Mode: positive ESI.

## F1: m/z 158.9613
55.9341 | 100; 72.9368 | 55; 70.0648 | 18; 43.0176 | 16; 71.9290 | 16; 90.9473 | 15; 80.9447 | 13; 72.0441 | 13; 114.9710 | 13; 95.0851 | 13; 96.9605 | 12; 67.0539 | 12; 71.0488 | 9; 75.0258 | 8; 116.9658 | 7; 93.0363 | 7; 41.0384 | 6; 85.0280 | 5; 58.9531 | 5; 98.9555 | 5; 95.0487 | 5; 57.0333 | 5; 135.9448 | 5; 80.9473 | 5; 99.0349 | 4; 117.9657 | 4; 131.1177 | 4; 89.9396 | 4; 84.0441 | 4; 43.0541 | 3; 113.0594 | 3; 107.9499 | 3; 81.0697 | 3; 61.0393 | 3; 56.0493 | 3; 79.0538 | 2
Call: Reads as inorganic or metal-containing ion. RT = 1.2 min Energy setting: 35.

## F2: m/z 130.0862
85.0838 | 100; 44.0493 | 76 "C2H6N+ loss of C4H6O2"; 42.0337 | 47 "C2H4N+ loss of C4H8O2"; 84.0804 | 21 "C5H10N+ loss of CH2O2"; 85.0756 | 18; 75.0258 | 17; 43.0177 | 13 "C2H3O+ loss of C4H9NO"; 72.0805 | 12 "C4H10N+ loss of C2H2O2"; 93.0364 | 8; 90.0545 | 6 "C3H8NO2+ loss of C3H4"; 83.0681 | 6; 57.0696 | 6 "C4H9+ loss of C2H3NO2"; 114.0909 | 5; 45.0334 | 5 "C2H5O+ loss of C4H7NO"; 85.0475 | 5; 100.0782 | 4; 94.9891 | 3; 48.0011 | 3
Call: Composition C6H12NO2+; not identified further. RT = 1.2 min Energy setting: 35.

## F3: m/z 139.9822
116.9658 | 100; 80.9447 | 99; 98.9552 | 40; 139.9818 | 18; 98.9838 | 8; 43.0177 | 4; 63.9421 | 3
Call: Reads as inorganic or metal-containing ion. RT = 1.2 min Energy setting: 35.

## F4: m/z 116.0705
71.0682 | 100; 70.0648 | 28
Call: Ion C5H10NO2+, likely [M+H]+ of C5H9NO2; structure open. Some main peaks are unassigned, so the spectrum may be mixed. RT = 1.1 min Energy setting: 35.

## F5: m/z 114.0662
44.0493 | 100 "C2H6N+ loss of C2H2N2O"; 114.0658 | 22 "C4H8N3O+ precursor"; 73.0465 | 9; 41.0384 | 8 "C3H5+ loss of CH3N3O"; 91.0570 | 7; 68.0492 | 7; 43.0289 | 6; 72.9369 | 3; 44.0129 | 3; 42.0337 | 2; 61.0103 | 2
Call: Tentatively Creatinine, CN1CC(=O)NC1=N or a related isomer (C4H7N3O, [M+H]+). RT = 1.2 min Energy setting: 35.
Structure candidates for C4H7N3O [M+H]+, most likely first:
Creatinine, CN1CC(=O)NC1=N 0.34
none of these 0.66

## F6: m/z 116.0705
70.0648 | 100 "C4H8N+ pyrrolinium (proline/pyrrolidine immonium)"; 116.0702 | 8 "C5H10NO2+ precursor"
Call: Best structure, with high confidence: Proline, O=C(O)C1CCCN1 (C5H9NO2, [M+H]+). A better scan would help confirm this. RT = 1.2 min Energy setting: 35.
Structure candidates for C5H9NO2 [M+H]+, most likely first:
Proline, O=C(O)C1CCCN1 0.90
none of these 0.10

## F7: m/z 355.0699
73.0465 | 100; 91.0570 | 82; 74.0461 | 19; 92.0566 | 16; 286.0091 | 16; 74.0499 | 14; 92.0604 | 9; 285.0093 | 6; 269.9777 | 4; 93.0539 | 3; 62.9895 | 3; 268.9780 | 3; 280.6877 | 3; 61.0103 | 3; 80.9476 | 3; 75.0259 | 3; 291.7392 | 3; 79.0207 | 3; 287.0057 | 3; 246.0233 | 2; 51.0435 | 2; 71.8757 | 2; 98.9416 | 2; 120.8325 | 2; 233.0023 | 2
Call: Reads as siloxane background ion. A better scan would help confirm this. RT = 1.2 min Energy setting: 35.

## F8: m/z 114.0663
44.0493 | 100 "C2H6N+ loss of C2H2N2O"; 114.0658 | 38 "C4H8N3O+ precursor"; 43.0289 | 7
Call: Likely Creatinine, CN1CC(=O)NC1=N or a close isomer (C4H7N3O, [M+H]+). RT = 1.2 min Energy setting: 35.
Structure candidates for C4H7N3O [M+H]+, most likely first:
Creatinine, CN1CC(=O)NC1=N 0.35
none of these 0.65

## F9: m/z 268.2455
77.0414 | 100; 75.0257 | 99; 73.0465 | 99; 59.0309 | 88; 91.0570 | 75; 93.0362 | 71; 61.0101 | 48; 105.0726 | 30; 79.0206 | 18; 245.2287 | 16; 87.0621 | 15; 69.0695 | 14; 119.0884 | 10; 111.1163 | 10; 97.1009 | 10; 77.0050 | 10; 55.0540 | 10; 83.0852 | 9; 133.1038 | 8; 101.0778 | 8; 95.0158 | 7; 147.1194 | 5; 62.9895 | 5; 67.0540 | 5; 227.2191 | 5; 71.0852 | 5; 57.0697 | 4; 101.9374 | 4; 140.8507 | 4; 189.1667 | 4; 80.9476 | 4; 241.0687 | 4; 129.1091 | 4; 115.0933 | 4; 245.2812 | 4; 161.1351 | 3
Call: No confident match or formula. RT = 1.2 min Energy setting: 35.

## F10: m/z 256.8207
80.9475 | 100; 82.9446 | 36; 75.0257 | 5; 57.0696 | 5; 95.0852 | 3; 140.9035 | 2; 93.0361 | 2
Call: Reads as inorganic or metal-containing ion. RT = 1.2 min Energy setting: 35.

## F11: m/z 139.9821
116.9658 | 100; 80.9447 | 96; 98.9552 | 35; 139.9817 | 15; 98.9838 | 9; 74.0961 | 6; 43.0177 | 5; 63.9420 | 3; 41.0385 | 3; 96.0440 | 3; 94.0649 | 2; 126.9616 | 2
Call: Reads as inorganic or metal-containing ion. RT = 1.1 min Energy setting: 35.

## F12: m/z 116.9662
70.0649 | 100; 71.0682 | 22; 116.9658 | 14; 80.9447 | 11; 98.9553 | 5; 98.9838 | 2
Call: Reads as inorganic or metal-containing ion. A better scan would help confirm this. RT = 1.2 min Energy setting: 35.

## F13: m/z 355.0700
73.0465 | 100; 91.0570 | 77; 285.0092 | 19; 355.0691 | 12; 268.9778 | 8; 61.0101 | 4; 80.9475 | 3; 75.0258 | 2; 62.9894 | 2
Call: Reads as siloxane background ion. RT = 1.2 min Energy setting: 35.

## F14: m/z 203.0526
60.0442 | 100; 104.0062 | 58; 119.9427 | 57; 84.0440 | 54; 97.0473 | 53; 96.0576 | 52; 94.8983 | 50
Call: Ion formula probably C6H12NaO6+. A better scan would help confirm this. Some main peaks are unassigned, so the spectrum may be mixed. RT = 1.2 min Energy setting: 35.

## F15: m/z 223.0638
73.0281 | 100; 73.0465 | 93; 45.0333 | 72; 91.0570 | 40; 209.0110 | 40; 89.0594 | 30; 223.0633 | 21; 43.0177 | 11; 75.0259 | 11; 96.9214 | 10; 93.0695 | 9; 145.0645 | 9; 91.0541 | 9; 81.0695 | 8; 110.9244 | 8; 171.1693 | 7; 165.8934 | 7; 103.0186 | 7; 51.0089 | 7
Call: Reads as metal adduct ion. A better scan would help confirm this. RT = 1.2 min Energy setting: 35.

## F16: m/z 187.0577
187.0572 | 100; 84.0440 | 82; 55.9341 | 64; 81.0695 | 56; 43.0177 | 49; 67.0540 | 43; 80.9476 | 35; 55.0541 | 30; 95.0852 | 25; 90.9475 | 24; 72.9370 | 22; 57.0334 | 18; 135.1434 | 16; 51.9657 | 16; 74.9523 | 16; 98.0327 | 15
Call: Composition C6H12NaO5+; not identified further. RT = 1.2 min Energy setting: 35.

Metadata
Organism: Homo sapiens
Mass spectrometer: Thermo Orbitrap Fusion Lumos Tribrid
This injection: method: reversed-phase positive; material: bone marrow serum; clinical group: leukemia, long-term responder to CD19 CAR T therapy; treatment: CD19 CAR T cell therapy; time: day 28 after CAR T infusion; outcome: Long-term responders
Data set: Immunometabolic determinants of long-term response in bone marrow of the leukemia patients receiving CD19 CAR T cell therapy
